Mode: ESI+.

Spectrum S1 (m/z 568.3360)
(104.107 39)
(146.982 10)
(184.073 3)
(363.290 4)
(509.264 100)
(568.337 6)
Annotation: Likely formula C28H52NO7P ([M+Na]+, ion C28H52NNaO7P+). Observed at 441 s.
Annotated peaks: 104.107 = C5H14NO+ | 146.982 = C2H5NaO4P+ | 509.264 = C25H43NaO7P+ | 568.337 = C28H52NNaO7P+ (precursor)

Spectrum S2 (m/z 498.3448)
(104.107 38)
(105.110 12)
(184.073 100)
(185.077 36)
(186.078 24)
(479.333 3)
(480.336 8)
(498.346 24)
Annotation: Tentative composition C24H51NO7P+. What was isolated is the M+2 isotope of that ion. Observed at 448 s.

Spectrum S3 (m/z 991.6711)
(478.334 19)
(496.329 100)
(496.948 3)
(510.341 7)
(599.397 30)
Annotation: The ion is C48H101N2O14P2+. A better scan would help confirm this. Observed at 450 s.

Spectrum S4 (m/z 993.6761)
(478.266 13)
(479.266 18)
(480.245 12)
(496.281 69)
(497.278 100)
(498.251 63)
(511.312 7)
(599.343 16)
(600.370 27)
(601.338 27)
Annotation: Tentative composition C48H101N2O14P2+. What was isolated is the M+2 isotope of that ion. Observed at 452 s.

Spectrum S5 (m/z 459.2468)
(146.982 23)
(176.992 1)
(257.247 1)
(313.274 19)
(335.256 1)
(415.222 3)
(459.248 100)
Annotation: Tentatively C=COP(=O)(O)OCC(O)COC(=O)CCCCCCCCCCCCCCC or a related isomer (C21H41O7P, [M+Na]+). Class: Glycerophospholipids. Observed at 455 s.
Ranked candidates for C21H41O7P [M+Na]+: C=COP(=O)(O)OCC(O)COC(=O)CCCCCCCCCCCCCCC: 0.25 | CCCCCCCCCCCCCCCC(=O)OCC(O)COP1(=O)OCCO1 (in silico): 0.10 | not listed: 0.65
Annotated peaks: 146.982 = C2H5NaO4P+ | 313.274 = C19H37O3+ | 415.222 = C19H37NaO6P+ | 459.248 = C21H41NaO7P+ (precursor)

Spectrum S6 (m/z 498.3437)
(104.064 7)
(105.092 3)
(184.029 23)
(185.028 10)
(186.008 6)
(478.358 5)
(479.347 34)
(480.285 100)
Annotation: Tentative composition C27H48NO7+. A better scan would help confirm this. Some main peaks are unassigned, so the spectrum may be mixed. Observed at 457 s.

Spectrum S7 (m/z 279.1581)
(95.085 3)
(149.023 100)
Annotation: Likely formula C16H22O4 ([M+H]+, ion C16H23O4+). Class: Benzene and substituted derivatives. Observed at 457 s.
Ranked candidates for C16H22O4 [M+H]+: Dibutyl phthalate, CCCCOC(=O)c1ccccc1C(=O)OCCCC: 0.30 | Diisobutyl phthalate, CC(C)COC(=O)c1ccccc1C(=O)OCC(C)C: 0.06 | Octyl hydrogen phthalate, CCCCCCCCOC(=O)c1ccccc1C(=O)O: 0.06 | not listed: 0.58
Annotated peaks: 149.023 = C8H5O3+

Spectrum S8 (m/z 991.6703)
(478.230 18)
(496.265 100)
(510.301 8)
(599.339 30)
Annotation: The ion is C48H101N2O14P2+. A better scan would help confirm this. Observed at 459 s.
Annotated peaks: 510.301 = C34H40NO3+

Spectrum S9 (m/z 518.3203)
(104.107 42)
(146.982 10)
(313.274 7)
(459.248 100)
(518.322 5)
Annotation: Probably LPC 16:0, C24H50NO7P, as [M+Na]+. Observed at 459 s.
Annotated peaks: 104.107 = C5H14NO+ | 146.982 = C2H5NaO4P+ | 313.274 = C19H37O3+ | 459.248 = C21H41NaO7P+ | 518.322 = C24H50NNaO7P+ (precursor)

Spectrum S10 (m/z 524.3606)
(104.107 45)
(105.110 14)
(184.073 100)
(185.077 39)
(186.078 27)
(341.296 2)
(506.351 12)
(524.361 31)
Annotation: The ion is C26H53NO7P+. What was isolated is the M+2 isotope of that ion. Observed at 464 s.

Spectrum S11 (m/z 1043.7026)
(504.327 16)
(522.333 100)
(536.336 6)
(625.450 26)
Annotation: The ion is C52H105N2O14P2+. A better scan would help confirm this. Some main peaks are unassigned, so the spectrum may be mixed. Observed at 467 s.

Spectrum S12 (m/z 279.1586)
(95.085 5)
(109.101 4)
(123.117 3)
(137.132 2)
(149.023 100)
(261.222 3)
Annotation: Tentatively Dibutyl phthalate, CCCCOC(=O)c1ccccc1C(=O)OCCCC or a related isomer (C16H22O4, [M+H]+). Class: Benzene and substituted derivatives. Observed at 469 s.
Ranked candidates for C16H22O4 [M+H]+: Dibutyl phthalate, CCCCOC(=O)c1ccccc1C(=O)OCCCC: 0.52 | Diisobutyl phthalate, CC(C)COC(=O)c1ccccc1C(=O)OCC(C)C: 0.07 | MEHP, CCCCC(CC)COC(=O)c1ccccc1C(=O)O: 0.05 | not listed: 0.36
Annotated peaks: 95.085 = C7H11+ | 149.023 = C8H5O3+

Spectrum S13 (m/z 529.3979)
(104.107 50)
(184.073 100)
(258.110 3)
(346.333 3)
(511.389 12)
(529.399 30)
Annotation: Ranked ion formulas (unconfirmed): C32H53N2O4+, score 0.75. The first would be C32H52N2O4 as [M+H]+. Under C32H53N2O4+: fragments: 511.389 C32H51N2O3+, 104.107 C5H14NO+. Precursor loses H2O to 511.389. Observed at 473 s.

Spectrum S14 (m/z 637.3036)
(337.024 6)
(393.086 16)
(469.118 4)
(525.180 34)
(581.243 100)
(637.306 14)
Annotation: Tentative composition C33H51O8P2+. This ion alone may not settle the call. Observed at 480 s.
Annotated peaks: 337.024 = C11H15O8P2+ | 393.086 = C15H23O8P2+ | 525.180 = C25H35O8P2+ | 581.243 = C29H43O8P2+ | 637.306 = C33H51O8P2+ (precursor)

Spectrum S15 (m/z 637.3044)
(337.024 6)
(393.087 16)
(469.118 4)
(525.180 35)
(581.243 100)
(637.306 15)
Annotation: Tentative composition C33H51O8P2+. This ion alone may not settle the call. Observed at 490 s.
Annotated peaks: 337.024 = C11H15O8P2+ | 393.087 = C15H23O8P2+ | 525.180 = C25H35O8P2+ | 581.243 = C29H43O8P2+ | 637.306 = C33H51O8P2+ (precursor)

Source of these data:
Mass spectrometer: LTQ Velos ETD
Run type: pooled QC
Method: LC-MS/MS lipidomics positive mode
Study: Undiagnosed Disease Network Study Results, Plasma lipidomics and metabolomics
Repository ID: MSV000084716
